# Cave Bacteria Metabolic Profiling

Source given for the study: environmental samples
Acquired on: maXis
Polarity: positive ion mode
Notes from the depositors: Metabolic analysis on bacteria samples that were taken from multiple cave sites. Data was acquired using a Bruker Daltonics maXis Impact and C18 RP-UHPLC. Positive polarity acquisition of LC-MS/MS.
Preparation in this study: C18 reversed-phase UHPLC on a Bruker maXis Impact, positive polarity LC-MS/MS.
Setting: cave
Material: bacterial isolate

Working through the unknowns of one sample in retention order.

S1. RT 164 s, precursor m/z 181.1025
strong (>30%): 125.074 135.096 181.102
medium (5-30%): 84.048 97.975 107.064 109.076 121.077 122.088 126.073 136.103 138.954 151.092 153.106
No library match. No formula scored well. Losses from the precursor: CO to 153.106, CH2O to 151.092, CH2O2 to 135.096.

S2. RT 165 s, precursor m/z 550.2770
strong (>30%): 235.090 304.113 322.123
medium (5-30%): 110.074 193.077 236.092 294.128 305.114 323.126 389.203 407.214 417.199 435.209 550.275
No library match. Candidate ion formulas, none certain: C25H45NO10P+ (100% of fragment height). Top candidate: [M+H]+ of C25H44NO10P. Under C25H45NO10P+: main product ions: 322.123 C9H25NO9P+, 304.113 C9H23NO8P+.

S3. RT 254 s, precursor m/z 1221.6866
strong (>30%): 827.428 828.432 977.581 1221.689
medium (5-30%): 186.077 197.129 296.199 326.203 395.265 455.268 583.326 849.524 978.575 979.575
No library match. No formula scored well.

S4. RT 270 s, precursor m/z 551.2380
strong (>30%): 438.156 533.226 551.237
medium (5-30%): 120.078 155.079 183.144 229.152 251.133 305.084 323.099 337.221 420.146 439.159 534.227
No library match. No formula scored well. Losses from the precursor: H2O to 533.226.

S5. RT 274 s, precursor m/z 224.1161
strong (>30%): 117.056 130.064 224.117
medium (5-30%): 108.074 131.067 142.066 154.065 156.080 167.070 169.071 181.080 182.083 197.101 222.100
Composition C14H14N3+; not identified further. A better scan would help confirm this.

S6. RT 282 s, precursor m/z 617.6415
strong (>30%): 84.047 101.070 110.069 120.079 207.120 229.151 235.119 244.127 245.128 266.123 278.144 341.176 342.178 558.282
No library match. No formula scored well. By mass alone: 101.070 C4H9N2O+.

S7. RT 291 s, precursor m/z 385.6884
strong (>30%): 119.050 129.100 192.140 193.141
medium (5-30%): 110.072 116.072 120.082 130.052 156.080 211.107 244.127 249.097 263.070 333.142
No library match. No formula scored well. By mass alone: 116.072 C5H10NO2+.

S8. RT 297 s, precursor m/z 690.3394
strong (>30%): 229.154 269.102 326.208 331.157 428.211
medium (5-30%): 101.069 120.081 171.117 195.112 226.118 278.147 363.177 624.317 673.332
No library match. No formula scored well.

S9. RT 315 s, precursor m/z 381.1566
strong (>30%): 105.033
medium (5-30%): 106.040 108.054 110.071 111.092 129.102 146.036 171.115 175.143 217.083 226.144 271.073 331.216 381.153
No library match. Candidate ion formulas, none certain: C20H21N4O4+ (79% of fragment height).

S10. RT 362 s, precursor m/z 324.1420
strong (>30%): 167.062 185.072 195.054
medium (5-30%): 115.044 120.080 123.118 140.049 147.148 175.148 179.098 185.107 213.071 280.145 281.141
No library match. No formula scored well. By mass alone: 147.148 C7H19N2O+, 123.118 C9H15+.

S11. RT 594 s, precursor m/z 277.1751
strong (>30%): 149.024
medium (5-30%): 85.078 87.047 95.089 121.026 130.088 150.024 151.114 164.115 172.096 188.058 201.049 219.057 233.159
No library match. No formula scored well. By mass alone: 130.088 C6H12NO2+.
